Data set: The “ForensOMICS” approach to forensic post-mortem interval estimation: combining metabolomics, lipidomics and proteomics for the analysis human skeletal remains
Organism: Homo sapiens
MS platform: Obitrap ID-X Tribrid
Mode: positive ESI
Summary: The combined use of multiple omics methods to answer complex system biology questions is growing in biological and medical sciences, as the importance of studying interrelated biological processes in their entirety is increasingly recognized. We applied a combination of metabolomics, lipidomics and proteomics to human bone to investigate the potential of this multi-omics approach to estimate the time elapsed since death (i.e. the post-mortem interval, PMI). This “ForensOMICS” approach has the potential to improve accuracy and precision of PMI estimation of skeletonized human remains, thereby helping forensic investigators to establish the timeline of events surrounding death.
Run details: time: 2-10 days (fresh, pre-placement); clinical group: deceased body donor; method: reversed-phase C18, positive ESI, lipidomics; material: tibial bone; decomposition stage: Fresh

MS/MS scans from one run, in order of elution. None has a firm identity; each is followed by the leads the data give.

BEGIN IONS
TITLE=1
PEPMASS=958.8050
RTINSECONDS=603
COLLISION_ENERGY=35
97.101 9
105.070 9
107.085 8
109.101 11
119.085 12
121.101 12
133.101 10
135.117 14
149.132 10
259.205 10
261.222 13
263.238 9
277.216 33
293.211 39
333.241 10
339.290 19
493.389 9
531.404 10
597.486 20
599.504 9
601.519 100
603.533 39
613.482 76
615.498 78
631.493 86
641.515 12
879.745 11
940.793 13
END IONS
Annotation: Ion C59H108NO8+, likely [M+NH4]+ of C59H104O8; structure open.
Annotated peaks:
- 97.101 = C7H13+
- 105.070 = C8H9+
- 107.085 = C8H11+
- 109.101 = C8H13+
- 119.085 = C9H11+
- 121.101 = C9H13+
- 135.117 = C10H15+
- 149.132 = C11H17+
- 259.205 = C18H27O+
- 261.222 = C18H29O+
- 277.216 = C18H29O2+
- 293.211 = C18H29O3+
- 333.241 = C21H33O3+
- 339.290 = C21H39O3+
- 493.389 = C30H53O5+
- 531.404 = C33H55O5+
- 597.486 = C39H65O4+
- 599.504 = C39H67O4+
- 601.519 = C39H69O4+
- 603.533 = C39H71O4+
- 613.482 = C39H65O5+
- 615.498 = C39H67O5+
- 631.493 = C39H67O6+
- 641.515 = C41H69O5+
- 879.745 = C57H99O6+ (loss of C2H9NO2)
- 940.793 = C59H106NO7+ (loss of H2O)

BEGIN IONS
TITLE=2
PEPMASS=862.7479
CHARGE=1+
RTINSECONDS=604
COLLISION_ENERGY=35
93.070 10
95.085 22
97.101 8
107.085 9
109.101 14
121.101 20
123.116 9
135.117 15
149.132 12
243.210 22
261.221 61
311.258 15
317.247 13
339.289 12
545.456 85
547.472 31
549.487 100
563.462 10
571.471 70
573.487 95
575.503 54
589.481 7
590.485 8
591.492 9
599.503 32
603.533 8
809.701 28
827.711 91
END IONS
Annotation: Ion C53H100NO7+, likely [M+NH4]+ of C53H96O7; structure open.
Annotated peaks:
- 93.070 = C7H9+
- 95.085 = C7H11+
- 97.101 = C7H13+
- 107.085 = C8H11+
- 109.101 = C8H13+
- 121.101 = C9H13+
- 123.116 = C9H15+
- 135.117 = C10H15+
- 149.132 = C11H17+
- 243.210 = C18H27+
- 261.221 = C18H29O+
- 311.258 = C19H35O3+
- 317.247 = C21H33O2+
- 339.289 = C21H39O3+
- 545.456 = C35H61O4+
- 547.472 = C35H63O4+
- 549.487 = C35H65O4+
- 573.487 = C37H65O4+
- 575.503 = C37H67O4+
- 589.481 = C37H65O5+
- 603.533 = C39H71O4+
- 809.701 = C53H93O5+ (loss of 2 H2O + NH3)
- 827.711 = C53H95O6+ (loss of H2O + NH3)

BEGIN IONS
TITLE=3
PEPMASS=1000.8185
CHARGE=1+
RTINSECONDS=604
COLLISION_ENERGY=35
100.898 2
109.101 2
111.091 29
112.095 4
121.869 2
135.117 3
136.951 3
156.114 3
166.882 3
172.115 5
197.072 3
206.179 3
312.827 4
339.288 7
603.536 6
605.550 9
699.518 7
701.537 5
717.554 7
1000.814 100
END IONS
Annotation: By mass alone: 135.117 C10H15+, 111.091 C6H11N2+, 109.101 C8H13+.

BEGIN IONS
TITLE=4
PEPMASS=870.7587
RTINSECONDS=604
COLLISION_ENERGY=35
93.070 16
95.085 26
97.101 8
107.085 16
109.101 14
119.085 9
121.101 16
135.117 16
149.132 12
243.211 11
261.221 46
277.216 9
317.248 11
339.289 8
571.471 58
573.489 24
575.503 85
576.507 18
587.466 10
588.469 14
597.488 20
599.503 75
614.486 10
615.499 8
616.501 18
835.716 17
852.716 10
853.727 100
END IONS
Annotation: By mass alone: 149.132 C11H17+, 135.117 C10H15+, 121.101 C9H13+, 119.085 C9H11+, 109.101 C8H13+, 107.085 C8H11+, 97.101 C7H13+, 95.085 C7H11+, 93.070 C7H9+.

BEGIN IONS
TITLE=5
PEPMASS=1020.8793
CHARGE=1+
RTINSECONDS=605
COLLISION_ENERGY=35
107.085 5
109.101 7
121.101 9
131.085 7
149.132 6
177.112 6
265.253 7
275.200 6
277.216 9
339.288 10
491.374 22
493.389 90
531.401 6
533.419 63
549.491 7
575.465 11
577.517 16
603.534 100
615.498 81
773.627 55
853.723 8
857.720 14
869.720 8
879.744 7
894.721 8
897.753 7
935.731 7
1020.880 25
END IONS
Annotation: By mass alone: 149.132 C11H17+, 131.085 C10H11+, 121.101 C9H13+, 109.101 C8H13+, 107.085 C8H11+.

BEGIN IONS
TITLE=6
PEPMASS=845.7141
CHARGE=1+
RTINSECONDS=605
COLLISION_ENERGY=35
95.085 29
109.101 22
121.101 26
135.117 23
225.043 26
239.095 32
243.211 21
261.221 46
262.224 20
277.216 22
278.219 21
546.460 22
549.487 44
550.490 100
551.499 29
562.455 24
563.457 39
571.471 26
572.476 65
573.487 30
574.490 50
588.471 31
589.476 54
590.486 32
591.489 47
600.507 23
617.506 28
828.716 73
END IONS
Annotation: By mass alone: 135.117 C10H15+, 121.101 C9H13+, 109.101 C8H13+, 95.085 C7H11+. The spectrum may be mixed.

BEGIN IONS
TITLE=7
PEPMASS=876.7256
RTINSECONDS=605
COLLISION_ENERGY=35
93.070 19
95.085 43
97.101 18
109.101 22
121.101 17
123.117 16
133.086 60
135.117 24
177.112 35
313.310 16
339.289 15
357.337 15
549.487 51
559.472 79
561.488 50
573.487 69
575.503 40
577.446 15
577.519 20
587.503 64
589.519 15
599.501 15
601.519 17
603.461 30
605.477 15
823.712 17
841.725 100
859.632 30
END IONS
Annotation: Best ion formula, uncertain: C53H98NO8+. This spectrum alone may not be enough to confirm it. The spectrum may be mixed.
Annotated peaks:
- 93.070 = C7H9+
- 95.085 = C7H11+
- 97.101 = C7H13+
- 109.101 = C8H13+
- 121.101 = C9H13+
- 123.117 = C9H15+
- 135.117 = C10H15+
- 313.310 = C20H41O2+
- 339.289 = C21H39O3+
- 357.337 = C22H45O3+
- 549.487 = C35H65O4+
- 559.472 = C36H63O4+
- 561.488 = C36H65O4+
- 573.487 = C37H65O4+
- 575.503 = C37H67O4+
- 577.446 = C35H61O6+
- 577.519 = C37H69O4+
- 587.503 = C38H67O4+
- 589.519 = C38H69O4+
- 599.501 = C39H67O4+
- 601.519 = C39H69O4+
- 603.461 = C37H63O6+
- 605.477 = C37H65O6+

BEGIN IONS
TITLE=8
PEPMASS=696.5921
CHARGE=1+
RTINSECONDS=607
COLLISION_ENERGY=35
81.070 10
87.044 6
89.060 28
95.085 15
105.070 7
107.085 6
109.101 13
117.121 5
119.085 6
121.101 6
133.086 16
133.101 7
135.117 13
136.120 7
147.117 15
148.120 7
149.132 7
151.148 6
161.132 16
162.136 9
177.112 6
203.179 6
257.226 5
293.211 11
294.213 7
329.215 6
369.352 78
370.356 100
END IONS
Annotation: Best ion formula, uncertain: C45H78NO4+.
Annotated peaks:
- 81.070 = C6H9+
- 87.044 = C4H7O2+
- 95.085 = C7H11+
- 105.070 = C8H9+
- 107.085 = C8H11+
- 109.101 = C8H13+
- 119.085 = C9H11+
- 121.101 = C9H13+
- 135.117 = C10H15+
- 147.117 = C11H15+
- 149.132 = C11H17+
- 151.148 = C11H19+
- 161.132 = C12H17+
- 203.179 = C15H23+
- 257.226 = C19H29+
- 293.211 = C18H29O3+
- 369.352 = C27H45+
